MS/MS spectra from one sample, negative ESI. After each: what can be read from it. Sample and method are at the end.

{"spectrum_id": "S1", "precursor_mz": 429.2123, "collision_energy": 27.5, "peakList": [[59.0137, 100, "C2H3O2-"], [60.0171, 1], [71.0137, 19, "C3H3O2-"], [85.0294, 2], [87.0086, 2], [89.0244, 27, "C3H5O3-"], [95.0138, 1], [99.0450, 1], [101.0243, 9, "C4H5O3-"], [113.0244, 8, "C5H5O3-"], [119.0348, 10, "C4H7O4-"], [131.0350, 1], [143.0346, 2], [149.0457, 1], [161.0453, 2], [161.0974, 1], [161.1335, 2], [179.0560, 6, "C6H11O6-"], [187.1121, 3], [205.1229, 3], [223.1336, 8, "C13H19O3-"], [249.1126, 11], [267.1235, 11, "C14H19O5- (C7H14O4 lost)"], [369.1544, 2]]}
Assignment: Likely formula C21H34O9 ([M-H]-, ion C21H33O9-).

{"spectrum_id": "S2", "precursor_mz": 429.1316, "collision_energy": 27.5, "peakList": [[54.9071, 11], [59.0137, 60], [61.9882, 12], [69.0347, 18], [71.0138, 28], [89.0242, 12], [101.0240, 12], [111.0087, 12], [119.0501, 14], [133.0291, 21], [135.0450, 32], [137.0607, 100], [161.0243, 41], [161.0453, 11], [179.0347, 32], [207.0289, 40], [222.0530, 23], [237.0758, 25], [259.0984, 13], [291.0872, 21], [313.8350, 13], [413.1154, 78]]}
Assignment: Low-mass fragments fit 119.0501 C8H7O-, 111.0087 C5H3O3-, 89.0242 C3H5O3-, 71.0138 C3H3O2-, 69.0347 C4H5O-, 59.0137 C2H3O2-. Formula: undetermined. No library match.

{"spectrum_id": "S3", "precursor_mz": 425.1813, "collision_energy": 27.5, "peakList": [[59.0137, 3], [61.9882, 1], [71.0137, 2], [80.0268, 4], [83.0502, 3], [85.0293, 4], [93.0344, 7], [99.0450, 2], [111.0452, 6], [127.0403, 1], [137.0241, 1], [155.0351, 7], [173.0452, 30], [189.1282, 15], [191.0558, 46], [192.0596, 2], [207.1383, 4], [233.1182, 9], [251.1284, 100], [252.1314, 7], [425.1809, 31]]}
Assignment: Low-mass fragments fit 111.0452 C6H7O2-, 93.0344 C6H5O-. Formula: undetermined. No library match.

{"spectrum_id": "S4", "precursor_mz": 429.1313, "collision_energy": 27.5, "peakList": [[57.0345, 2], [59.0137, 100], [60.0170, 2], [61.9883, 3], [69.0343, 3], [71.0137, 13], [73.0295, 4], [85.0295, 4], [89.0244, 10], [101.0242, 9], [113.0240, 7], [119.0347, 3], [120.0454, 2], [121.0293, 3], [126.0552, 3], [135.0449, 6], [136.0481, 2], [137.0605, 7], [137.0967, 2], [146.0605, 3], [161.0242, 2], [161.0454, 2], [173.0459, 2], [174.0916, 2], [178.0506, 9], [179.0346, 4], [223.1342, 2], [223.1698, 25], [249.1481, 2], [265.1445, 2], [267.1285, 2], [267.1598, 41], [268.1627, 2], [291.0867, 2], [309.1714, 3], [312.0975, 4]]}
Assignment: Low-mass fragments fit 101.0242 C4H5O3-, 89.0244 C3H5O3-, 71.0137 C3H3O2-, 59.0137 C2H3O2-. Formula: undetermined. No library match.

{"spectrum_id": "S5", "precursor_mz": 429.2120, "collision_energy": 27.5, "peakList": [[57.0344, 5, "C3H5O-"], [59.0137, 100, "C2H3O2-"], [71.0138, 8, "C3H3O2-"], [73.0294, 2], [85.0293, 3], [89.0244, 3], [101.0242, 5, "C4H5O3-"], [113.0243, 4, "C5H5O3-"], [119.0351, 1], [137.0975, 1], [159.0299, 1], [161.0453, 9, "C6H9O5-"], [192.1154, 3], [205.1236, 2], [207.1387, 23, "C13H19O2-"], [208.1428, 1], [249.1127, 3], [267.1237, 1]]}
Assignment: Likely formula C21H34O9 ([M-H]-, ion C21H33O9-).

{"spectrum_id": "S6", "precursor_mz": 429.2850, "collision_energy": 27.5, "peakList": [[59.0137, 100, "C2H3O2-"], [91.0400, 1], [107.0867, 1], [119.0865, 1], [171.1024, 7, "C9H15O3-"], [229.1963, 1], [273.1856, 5], [277.2170, 1], [291.1960, 5], [295.2276, 10, "C18H31O3- (C5H10O4 lost)"], [309.2067, 18], [310.2099, 1]]}
Assignment: Likely formula C23H42O7 ([M-H]-, ion C23H41O7-). Likely class: Fatty Acyls.

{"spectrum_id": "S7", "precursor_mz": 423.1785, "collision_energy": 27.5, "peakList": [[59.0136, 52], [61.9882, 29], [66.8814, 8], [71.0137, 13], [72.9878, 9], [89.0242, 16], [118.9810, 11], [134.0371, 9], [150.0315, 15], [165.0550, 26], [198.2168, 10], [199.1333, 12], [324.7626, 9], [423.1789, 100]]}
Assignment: Low-mass fragments fit 150.0315 C6H4N3O2-, 89.0242 C3H5O3-, 71.0137 C3H3O2-, 59.0136 C2H3O2-. Formula: undetermined. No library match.

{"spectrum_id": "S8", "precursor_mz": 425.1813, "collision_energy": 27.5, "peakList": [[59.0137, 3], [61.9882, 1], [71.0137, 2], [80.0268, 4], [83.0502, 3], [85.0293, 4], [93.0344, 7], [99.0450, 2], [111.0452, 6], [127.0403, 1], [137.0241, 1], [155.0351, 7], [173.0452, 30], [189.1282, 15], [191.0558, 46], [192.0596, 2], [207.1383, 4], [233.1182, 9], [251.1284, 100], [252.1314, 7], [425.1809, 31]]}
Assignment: Low-mass fragments fit 111.0452 C6H7O2-, 93.0344 C6H5O-. Formula: undetermined. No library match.

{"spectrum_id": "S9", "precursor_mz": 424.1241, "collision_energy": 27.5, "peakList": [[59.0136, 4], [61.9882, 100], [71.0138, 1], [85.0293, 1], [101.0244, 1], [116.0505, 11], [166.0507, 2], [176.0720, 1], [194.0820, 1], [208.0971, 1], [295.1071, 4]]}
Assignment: Low-mass fragments fit 116.0505 C8H6N-. Formula: undetermined. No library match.

{"spectrum_id": "S10", "precursor_mz": 423.1864, "collision_energy": 27.5, "peakList": [[55.0186, 3], [57.0344, 3], [58.0059, 1], [59.0137, 78, "C2H3O2-"], [71.0138, 40, "C3H3O2-"], [72.9928, 3], [73.0294, 11, "C3H5O2-"], [75.0086, 2], [78.9590, 4], [80.9169, 1], [83.0137, 6, "C4H3O2-"], [85.0294, 20, "C4H5O2-"], [87.0086, 3], [87.0449, 2], [89.0243, 18, "C3H5O3-"], [95.0137, 3], [96.9601, 38], [96.9694, 8], [99.0087, 4, "C4H3O3-"], [101.0244, 32, "C4H5O3-"], [113.0244, 17, "C5H5O3-"], [115.9206, 2], [119.0349, 8, "C4H7O4-"], [126.0526, 1], [143.0344, 2], [159.0294, 3], [161.0454, 19, "C6H9O5-"], [179.0558, 2], [183.1016, 1], [199.1332, 3], [201.1126, 9], [243.1232, 4], [261.1334, 14], [363.1656, 100], [364.1699, 9], [423.1889, 8, "C18H31O11- (precursor)"]]}
Assignment: Ion formula probably C18H31O11-.

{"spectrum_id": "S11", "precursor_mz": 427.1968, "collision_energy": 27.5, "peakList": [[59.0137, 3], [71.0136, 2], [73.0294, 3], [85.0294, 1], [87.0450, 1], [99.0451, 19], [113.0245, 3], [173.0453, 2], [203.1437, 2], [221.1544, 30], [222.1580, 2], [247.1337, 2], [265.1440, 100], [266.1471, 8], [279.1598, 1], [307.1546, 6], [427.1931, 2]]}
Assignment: Likely formula C21H32O9 ([M-H]-, ion C21H31O9-).

{"spectrum_id": "S12", "precursor_mz": 425.2024, "collision_energy": 27.5, "peakList": [[59.0137, 99, "C2H3O2-"], [61.9883, 2], [67.9007, 1], [69.9978, 5], [71.0137, 25, "C3H3O2-"], [72.9931, 1], [73.0295, 5, "C3H5O2-"], [75.0085, 1], [78.9588, 2], [82.9543, 1], [83.0140, 3], [85.0295, 8, "C4H5O2-"], [87.0086, 2], [89.0243, 17, "C3H5O3-"], [95.0142, 1], [99.0087, 3], [101.0243, 23, "C4H5O3-"], [113.0244, 10, "C5H5O3-"], [119.0348, 6, "C4H7O4-"], [143.0341, 2], [158.9666, 1], [159.0296, 2], [161.0451, 12, "C6H9O5-"], [179.0558, 3], [203.1284, 2], [218.8418, 1], [254.8493, 1], [365.1809, 100], [366.1852, 8], [391.6514, 1]]}
Assignment: Ion formula C18H33O11-; adduct and structure open.

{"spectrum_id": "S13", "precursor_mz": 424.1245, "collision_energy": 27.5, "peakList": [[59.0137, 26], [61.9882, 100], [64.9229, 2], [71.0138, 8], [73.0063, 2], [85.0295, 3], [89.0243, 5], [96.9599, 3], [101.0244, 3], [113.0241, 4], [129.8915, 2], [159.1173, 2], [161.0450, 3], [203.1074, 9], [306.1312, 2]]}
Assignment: Low-mass fragments fit 89.0243 C3H5O3-, 71.0138 C3H3O2-, 59.0137 C2H3O2-. Formula: undetermined. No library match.

{"spectrum_id": "S14", "precursor_mz": 427.1602, "collision_energy": 27.5, "peakList": [[59.0137, 100, "C2H3O2-"], [61.9882, 12], [70.9825, 5], [71.0138, 37, "C3H3O2-"], [71.0501, 61, "C4H7O-"], [78.9187, 18], [78.9589, 16], [79.0552, 5, "C6H7-"], [83.0137, 4], [85.0295, 8, "C4H5O2-"], [89.0243, 34, "C3H5O3-"], [95.0499, 4, "C6H7O-"], [97.0657, 9, "C6H9O-"], [101.0243, 26, "C4H5O3-"], [107.0502, 9, "C7H7O-"], [109.0657, 19, "C7H9O-"], [113.0244, 23, "C5H5O3-"], [119.0348, 14, "C4H7O4-"], [121.0658, 4, "C8H9O-"], [125.0607, 12, "C7H9O2-"], [143.0864, 6, "C11H11-"], [159.0815, 5, "C11H11O-"], [159.1178, 6, "C12H15-"], [161.0968, 25, "C11H13O-"], [177.1282, 45, "C12H17O-"], [179.0568, 6, "C6H11O6-"], [199.0966, 6], [203.1074, 34, "C13H15O2-"], [205.0869, 15, "C12H13O3-"], [221.1179, 58, "C13H17O3-"], [222.1194, 4], [245.1178, 6], [247.0971, 4], [265.1078, 96], [266.1100, 7], [427.1648, 10, "C20H27O10- (precursor)"]]}
Assignment: Ion formula probably C20H27O10-.

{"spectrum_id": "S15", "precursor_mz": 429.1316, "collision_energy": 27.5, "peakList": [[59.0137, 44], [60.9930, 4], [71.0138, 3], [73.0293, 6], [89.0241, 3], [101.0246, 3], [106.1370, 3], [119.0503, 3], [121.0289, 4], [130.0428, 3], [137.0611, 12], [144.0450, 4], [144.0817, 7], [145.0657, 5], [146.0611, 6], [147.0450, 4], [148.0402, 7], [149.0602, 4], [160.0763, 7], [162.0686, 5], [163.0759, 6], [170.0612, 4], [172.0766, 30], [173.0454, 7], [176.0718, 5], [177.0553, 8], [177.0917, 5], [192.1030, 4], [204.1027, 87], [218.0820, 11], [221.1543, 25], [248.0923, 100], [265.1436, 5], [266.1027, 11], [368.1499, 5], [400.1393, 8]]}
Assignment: Low-mass fragments fit 146.0611 C9H8NO-, 144.0817 C10H10N-, 73.0293 C3H5O2-, 59.0137 C2H3O2-. Formula: undetermined. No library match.

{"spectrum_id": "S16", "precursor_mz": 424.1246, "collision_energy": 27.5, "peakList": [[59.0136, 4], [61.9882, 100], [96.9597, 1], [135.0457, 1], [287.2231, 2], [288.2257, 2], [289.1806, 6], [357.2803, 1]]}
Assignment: Ranked ion formulas (unconfirmed): C19H22NO10- (64% of fragment height). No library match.

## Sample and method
Organism listed for the study: Osmanthus fragrans
Acquired on: Q Exactive
Study: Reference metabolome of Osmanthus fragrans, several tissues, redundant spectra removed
